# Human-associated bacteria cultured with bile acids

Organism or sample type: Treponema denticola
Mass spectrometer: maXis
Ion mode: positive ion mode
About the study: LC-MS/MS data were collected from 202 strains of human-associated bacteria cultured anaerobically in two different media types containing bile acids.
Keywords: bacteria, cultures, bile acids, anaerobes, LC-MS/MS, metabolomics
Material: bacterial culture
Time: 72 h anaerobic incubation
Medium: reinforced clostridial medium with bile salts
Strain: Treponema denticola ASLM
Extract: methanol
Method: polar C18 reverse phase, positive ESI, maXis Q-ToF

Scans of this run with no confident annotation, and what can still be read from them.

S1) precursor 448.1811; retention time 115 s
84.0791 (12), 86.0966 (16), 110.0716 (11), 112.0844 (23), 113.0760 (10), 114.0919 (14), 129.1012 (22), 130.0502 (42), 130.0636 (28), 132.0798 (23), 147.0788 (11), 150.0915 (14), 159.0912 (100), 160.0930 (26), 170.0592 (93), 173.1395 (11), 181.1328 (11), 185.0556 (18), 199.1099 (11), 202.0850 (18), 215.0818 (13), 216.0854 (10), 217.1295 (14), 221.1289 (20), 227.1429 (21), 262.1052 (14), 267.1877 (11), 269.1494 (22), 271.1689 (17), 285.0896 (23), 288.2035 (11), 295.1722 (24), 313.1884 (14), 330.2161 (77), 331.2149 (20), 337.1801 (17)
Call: [M+H]+ of C20H25N5O7; a weak lead is NC(=O)CCC(NC(=O)C(CC(=O)O)NC(=O)C(N)Cc1c[nH]c2ccccc12)C(=O)O or something close to it. (p = 0.62).
Assigned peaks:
  285.0896: C18H11N3O+•
  269.1494: C13H21N2O4+
  227.1429: C16H19O+
  221.1289: C12H17N2O2+
  217.1295: C8H17N4O3+
  215.0818: C12H11N2O2+
  199.1099: C12H13N3+•
  185.0556: C7H9N2O4+
  181.1328: C10H17N2O+
  173.1395: C7H17N4O+
  170.0592: C11H8NO+
  159.0912: C10H11N2+
  150.0915: C9H12NO+
  147.0788: C8H9N3+•
  132.0798: C9H10N+
  130.0502: C5H8NO3+
  114.0919: C6H12NO+
  110.0716: C5H8N3+
  86.0966: C5H12N+
Structure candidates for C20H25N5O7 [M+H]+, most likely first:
  NC(=O)CCC(NC(=O)C(CC(=O)O)NC(=O)C(N)Cc1c[nH]c2ccccc12)C(=O)O 62%
  not listed 38%

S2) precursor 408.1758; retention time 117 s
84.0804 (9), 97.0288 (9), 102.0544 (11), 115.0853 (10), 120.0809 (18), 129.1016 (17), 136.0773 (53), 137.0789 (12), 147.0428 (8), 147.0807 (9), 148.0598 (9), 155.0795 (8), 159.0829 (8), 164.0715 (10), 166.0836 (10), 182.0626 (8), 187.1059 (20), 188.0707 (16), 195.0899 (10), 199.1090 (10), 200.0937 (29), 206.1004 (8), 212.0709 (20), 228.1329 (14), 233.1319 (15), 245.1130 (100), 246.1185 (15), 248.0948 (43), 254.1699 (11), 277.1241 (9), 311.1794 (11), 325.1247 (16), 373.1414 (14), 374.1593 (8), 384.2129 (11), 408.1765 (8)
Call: Ion C19H26N3O7+, likely [M+H]+ of C19H25N3O7; structure open. (p = 0.77).
Assigned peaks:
  408.1765: precursor
  373.1414: C19H21N2O6+ (H2O + NH3 lost)
  248.0948: C16H12N2O+•
  245.1130: C10H17N2O5+
  233.1319: C18H17+
  228.1329: C10H18N3O3+
  212.0709: C13H10NO2+
  200.0937: C12H12N2O+•
  195.0899: C10H13NO3+•
  188.0707: C11H10NO2+
  164.0715: C9H10NO2+
  148.0598: C5H10NO4+
  147.0807: C10H11O+
  129.1016: C6H13N2O+
  120.0809: C8H10N+
  102.0544: C4H8NO2+
  97.0288: C5H5O2+
  84.0804: C5H10N+
Structure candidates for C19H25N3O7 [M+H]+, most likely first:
  Tyr-Pro-Glu, NC(Cc1ccc(O)cc1)C(=O)N1CCCC1C(=O)NC(CCC(=O)O)C(=O)O 21%
  Tyr-Glu-Pro, NC(Cc1ccc(O)cc1)C(=O)NC(CCC(=O)O)C(=O)N1CCCC1C(=O)O 5%
  not listed 74%

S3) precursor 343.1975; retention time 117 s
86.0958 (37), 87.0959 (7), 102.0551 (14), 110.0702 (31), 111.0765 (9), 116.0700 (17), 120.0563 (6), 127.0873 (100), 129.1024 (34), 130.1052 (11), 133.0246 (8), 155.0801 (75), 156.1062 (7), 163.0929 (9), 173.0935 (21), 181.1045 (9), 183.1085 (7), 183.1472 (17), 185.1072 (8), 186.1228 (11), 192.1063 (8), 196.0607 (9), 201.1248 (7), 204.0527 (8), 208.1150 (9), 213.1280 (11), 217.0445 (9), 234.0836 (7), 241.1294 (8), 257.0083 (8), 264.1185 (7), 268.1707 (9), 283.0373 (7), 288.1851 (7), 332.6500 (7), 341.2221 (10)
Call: Best ion formula, uncertain: C15H27N4O5+. (p = 0.57).
Assigned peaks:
  241.1294: C10H17N4O3+
  196.0607: C9H10NO4+
  186.1228: C8H16N3O2+
  185.1072: C12H13N2+
  183.1085: C4H15N4O4+
  133.0246: C3H5N2O4+
  129.1024: C6H13N2O+
  127.0873: C6H11N2O+
  120.0563: C6H6N3+
  116.0700: C5H10NO2+
  102.0551: C4H8NO2+
  86.0958: C5H12N+

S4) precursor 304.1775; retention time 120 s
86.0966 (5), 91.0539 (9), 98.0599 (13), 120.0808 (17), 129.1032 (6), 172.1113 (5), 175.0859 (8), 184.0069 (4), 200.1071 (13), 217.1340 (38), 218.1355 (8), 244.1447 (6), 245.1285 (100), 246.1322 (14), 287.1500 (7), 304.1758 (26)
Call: Likely N=C(N)NCCCC1NC(=O)C(Cc2ccccc2)NC1=O or a close isomer (C15H21N5O2, [M+H]+). Likely class: Carboxylic acids and derivatives. (p = 0.74).
Assigned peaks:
  304.1758: precursor
  287.1500: C15H19N4O2+ (NH3 lost)
  245.1285: C14H17N2O2+ (CH5N3 lost)
  244.1447: C14H18N3O+ (CH4N2O lost)
  217.1340: C13H17N2O+ (C2H5N3O lost)
  200.1071: C13H14NO+
  175.0859: C10H11N2O+
  172.1113: C12H14N+
  129.1032: C6H13N2O+
  120.0808: C8H10N+
  98.0599: C5H8NO+
  91.0539: C7H7+
  86.0966: C5H12N+
Structure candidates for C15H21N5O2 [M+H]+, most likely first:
  N=C(N)NCCCC1NC(=O)C(Cc2ccccc2)NC1=O 74%
  not listed 26%

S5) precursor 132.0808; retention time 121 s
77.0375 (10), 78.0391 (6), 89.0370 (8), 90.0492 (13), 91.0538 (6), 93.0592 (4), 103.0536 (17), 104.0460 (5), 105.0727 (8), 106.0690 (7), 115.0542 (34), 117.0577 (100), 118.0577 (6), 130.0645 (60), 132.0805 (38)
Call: Ion formula C9H10N+; adduct and structure open. This scan alone may not settle the call. (p = 0.97).
Assigned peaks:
  132.0805: precursor
  117.0577: C8H7N+•
  115.0542: C9H7+ (NH3 lost)
  103.0536: C8H7+ (CH3N lost)
  91.0538: C7H7+ (C2H3N lost)

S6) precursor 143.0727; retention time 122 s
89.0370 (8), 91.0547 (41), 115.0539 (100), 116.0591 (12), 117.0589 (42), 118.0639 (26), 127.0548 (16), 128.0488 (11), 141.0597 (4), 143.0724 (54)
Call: By mass alone: 128.0488 C9H6N+, 127.0548 C10H7+, 115.0539 C9H7+, 91.0547 C7H7+. Often a marker: 91.0547 (benzyl or tropylium); isomers are possible.

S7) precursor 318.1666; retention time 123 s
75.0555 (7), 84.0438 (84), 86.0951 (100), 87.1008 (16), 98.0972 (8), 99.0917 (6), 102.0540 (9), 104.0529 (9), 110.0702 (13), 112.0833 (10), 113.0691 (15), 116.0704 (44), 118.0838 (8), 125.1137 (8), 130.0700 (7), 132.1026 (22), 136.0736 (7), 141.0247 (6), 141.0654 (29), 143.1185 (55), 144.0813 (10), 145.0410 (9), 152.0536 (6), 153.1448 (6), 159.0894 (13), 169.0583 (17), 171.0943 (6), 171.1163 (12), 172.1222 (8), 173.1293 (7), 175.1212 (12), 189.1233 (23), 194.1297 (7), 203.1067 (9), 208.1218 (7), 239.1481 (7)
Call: Ion C13H24N3O6+, likely [M+H]+ of C13H23N3O6; structure open. (p = 0.79).
Assigned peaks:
  189.1233: C8H17N2O3+
  173.1293: C8H17N2O2+
  144.0813: C10H10N+
  143.1185: C7H15N2O+
  141.0654: C6H9N2O2+
  132.1026: C6H14NO2+
  116.0704: C5H10NO2+
  102.0540: C4H8NO2+
  99.0917: C5H11N2+
  98.0972: C6H12N+
  84.0438: C4H6NO+
  75.0555: C2H7N2O+
Structure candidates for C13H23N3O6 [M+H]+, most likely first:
  Gly-Leu-Glu, CC(C)CC(NC(=O)CN)C(=O)NC(CCC(=O)O)C(=O)O 15%
  Glu-Gly-Ile, CCC(C)C(NC(=O)CNC(=O)C(N)CCC(=O)O)C(=O)O 8%
  Gly-Ile-Glu, CCC(C)C(NC(=O)CN)C(=O)NC(CCC(=O)O)C(=O)O 7%
  Gly-Glu-Leu, CC(C)CC(NC(=O)C(CCC(=O)O)NC(=O)CN)C(=O)O 6%
  Gly-Glu-Ile, CCC(C)C(NC(=O)C(CCC(=O)O)NC(=O)CN)C(=O)O 6%
  not listed 58%

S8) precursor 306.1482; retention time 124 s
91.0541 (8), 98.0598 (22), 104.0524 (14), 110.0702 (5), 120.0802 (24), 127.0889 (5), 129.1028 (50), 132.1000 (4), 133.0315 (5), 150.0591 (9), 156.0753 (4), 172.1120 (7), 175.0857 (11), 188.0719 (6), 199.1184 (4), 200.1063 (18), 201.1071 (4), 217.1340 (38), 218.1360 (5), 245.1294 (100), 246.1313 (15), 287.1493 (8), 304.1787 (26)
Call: Best ion formula, uncertain: C12H24N3O4S+. This scan alone may not settle the call.

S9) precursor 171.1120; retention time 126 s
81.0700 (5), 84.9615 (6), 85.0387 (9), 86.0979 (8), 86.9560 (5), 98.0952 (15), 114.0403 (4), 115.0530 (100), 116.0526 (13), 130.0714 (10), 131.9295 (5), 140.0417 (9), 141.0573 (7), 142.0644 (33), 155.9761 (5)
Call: Best ion formula, uncertain: C8H15N2O2+. Some main peaks are unassigned, so the spectrum may be mixed.

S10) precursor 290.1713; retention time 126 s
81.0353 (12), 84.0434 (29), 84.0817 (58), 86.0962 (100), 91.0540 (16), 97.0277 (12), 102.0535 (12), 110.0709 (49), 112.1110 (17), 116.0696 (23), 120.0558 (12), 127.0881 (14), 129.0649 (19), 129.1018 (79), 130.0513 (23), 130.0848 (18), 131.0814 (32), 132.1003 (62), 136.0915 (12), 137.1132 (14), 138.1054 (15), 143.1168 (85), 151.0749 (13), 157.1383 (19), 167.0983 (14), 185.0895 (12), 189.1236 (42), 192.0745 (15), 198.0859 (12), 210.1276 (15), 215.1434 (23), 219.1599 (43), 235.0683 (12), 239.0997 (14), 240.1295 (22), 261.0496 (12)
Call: Ion C12H24N3O5+, likely [M+H]+ of C12H23N3O5; structure open. (p = 0.77).
Assigned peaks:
  219.1599: C11H23O4+ (CHN3O lost)
  189.1236: C8H17N2O3+
  151.0749: C9H11O2+
  131.0814: C5H11N2O2+
  129.1018: C6H13N2O+
  129.0649: C5H9N2O2+
  120.0558: C6H6N3+
  116.0696: C5H10NO2+
  110.0709: C5H8N3+
  97.0277: C5H5O2+
  91.0540: C7H7+
  86.0962: C5H12N+
  84.0817: C5H10N+
  84.0434: C4H6NO+

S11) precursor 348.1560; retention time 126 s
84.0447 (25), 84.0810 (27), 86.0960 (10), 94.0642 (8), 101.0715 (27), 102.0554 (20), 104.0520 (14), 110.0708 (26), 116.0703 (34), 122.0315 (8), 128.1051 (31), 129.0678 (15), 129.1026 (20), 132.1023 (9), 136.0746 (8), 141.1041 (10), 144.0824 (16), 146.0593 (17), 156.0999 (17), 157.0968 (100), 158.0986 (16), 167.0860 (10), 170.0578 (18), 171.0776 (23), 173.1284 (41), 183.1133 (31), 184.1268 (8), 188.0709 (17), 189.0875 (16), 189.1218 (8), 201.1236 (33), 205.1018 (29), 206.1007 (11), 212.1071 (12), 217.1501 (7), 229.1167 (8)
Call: Ion C17H22N3O5+, likely [M+H]+ of C17H21N3O5; structure open. This scan alone may not settle the call. (p = 0.74).
Assigned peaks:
  212.1071: C14H14NO+
  205.1018: C16H13+
  201.1236: C9H17N2O3+
  189.0875: C7H13N2O4+
  188.0709: C11H10NO2+
  183.1133: C9H15N2O2+
  173.1284: C8H17N2O2+
  170.0578: C8H10O4+•
  167.0860: C13H11+
  157.0968: C7H13N2O2+
  146.0593: C9H8NO+
  132.1023: C6H14NO2+
  129.1026: C6H13N2O+
  116.0703: C5H10NO2+
  110.0708: C5H8N3+
  102.0554: C4H8NO2+
  101.0715: C4H9N2O+
  94.0642: C6H8N+
  86.0960: C5H12N+
  84.0810: C5H10N+
  84.0447: C4H6NO+

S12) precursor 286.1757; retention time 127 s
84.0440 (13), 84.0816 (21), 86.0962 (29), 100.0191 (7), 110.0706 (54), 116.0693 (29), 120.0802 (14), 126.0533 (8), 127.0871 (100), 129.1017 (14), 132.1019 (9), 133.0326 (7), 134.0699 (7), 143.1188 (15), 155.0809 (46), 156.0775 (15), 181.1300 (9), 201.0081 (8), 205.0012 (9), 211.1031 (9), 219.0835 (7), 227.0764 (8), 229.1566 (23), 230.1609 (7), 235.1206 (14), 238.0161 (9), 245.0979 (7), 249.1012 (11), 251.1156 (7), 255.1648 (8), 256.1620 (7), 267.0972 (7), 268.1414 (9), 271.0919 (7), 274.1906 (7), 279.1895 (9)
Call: Ion C13H24N3O4+, likely [M+H]+ of C13H23N3O4; structure open. Likely class: Carboxylic acids and derivatives. (p = 0.80).
Assigned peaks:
  235.1206: C13H17NO3+•
  156.0775: C6H10N3O2+
  155.0809: C7H11N2O2+
  143.1188: C7H15N2O+
  132.1019: C6H14NO2+
  129.1017: C6H13N2O+
  127.0871: C6H11N2O+
  120.0802: C8H10N+
  110.0706: C5H8N3+
  86.0962: C5H12N+
  84.0816: C5H10N+
  84.0440: C4H6NO+
Structure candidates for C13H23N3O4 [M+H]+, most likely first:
  Pro-Gly-Ile, CCC(C)C(NC(=O)CNC(=O)C1CCCN1)C(=O)O 22%
  Gly-Pro-Leu, CC(C)CC(NC(=O)C1CCCN1C(=O)CN)C(=O)O 6%
  Gly-Pro-Ile, CCC(C)C(NC(=O)C1CCCN1C(=O)CN)C(=O)O 4%
  not listed 68%

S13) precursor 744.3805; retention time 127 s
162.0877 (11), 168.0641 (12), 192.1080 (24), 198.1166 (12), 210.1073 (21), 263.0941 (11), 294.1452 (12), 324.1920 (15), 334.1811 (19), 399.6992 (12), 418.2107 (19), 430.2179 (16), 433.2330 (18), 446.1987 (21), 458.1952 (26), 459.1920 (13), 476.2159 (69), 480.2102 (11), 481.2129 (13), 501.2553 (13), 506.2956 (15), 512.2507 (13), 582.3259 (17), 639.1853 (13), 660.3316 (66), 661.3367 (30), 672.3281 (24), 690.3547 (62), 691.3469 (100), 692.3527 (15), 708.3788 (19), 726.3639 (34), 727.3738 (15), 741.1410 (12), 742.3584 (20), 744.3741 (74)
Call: Mass differences fit C6H10O5 to 582.3259.

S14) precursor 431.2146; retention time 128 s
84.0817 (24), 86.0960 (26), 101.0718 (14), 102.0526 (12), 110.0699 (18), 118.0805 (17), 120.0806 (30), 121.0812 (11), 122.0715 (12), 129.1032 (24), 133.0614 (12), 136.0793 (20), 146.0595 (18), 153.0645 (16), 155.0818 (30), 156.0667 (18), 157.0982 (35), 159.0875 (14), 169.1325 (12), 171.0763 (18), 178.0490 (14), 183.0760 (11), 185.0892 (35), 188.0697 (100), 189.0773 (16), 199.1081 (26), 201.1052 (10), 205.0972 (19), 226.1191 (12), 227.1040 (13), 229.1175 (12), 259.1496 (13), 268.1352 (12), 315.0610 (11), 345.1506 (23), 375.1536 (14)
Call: Mass differences fit C4H8 to 375.1536. By mass alone: 171.0763 C7H11N2O3+, 129.1032 C6H13N2O+, 120.0806 C8H10N+, 101.0718 C4H9N2O+, 86.0960 C5H12N+, 84.0817 C5H10N+. Often a marker: 120.0806 (phenylalanine immonium), 86.0960 (leucine or isoleucine immonium), 84.0817 (lysine or pipecolate immonium); isomers are possible.

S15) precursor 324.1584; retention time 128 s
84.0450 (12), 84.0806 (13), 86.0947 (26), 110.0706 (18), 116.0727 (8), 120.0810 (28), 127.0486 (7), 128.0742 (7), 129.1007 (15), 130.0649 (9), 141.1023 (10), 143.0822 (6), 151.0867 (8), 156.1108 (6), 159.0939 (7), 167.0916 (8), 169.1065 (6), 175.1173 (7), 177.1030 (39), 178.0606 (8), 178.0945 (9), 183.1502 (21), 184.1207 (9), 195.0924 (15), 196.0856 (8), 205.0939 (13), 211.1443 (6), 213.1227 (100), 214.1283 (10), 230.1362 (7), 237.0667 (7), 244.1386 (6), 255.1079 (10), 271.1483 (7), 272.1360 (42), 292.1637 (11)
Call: Best ion formula, uncertain: C18H23NNaO3+. This scan alone may not settle the call. Some main peaks are unassigned, so the spectrum may be mixed.
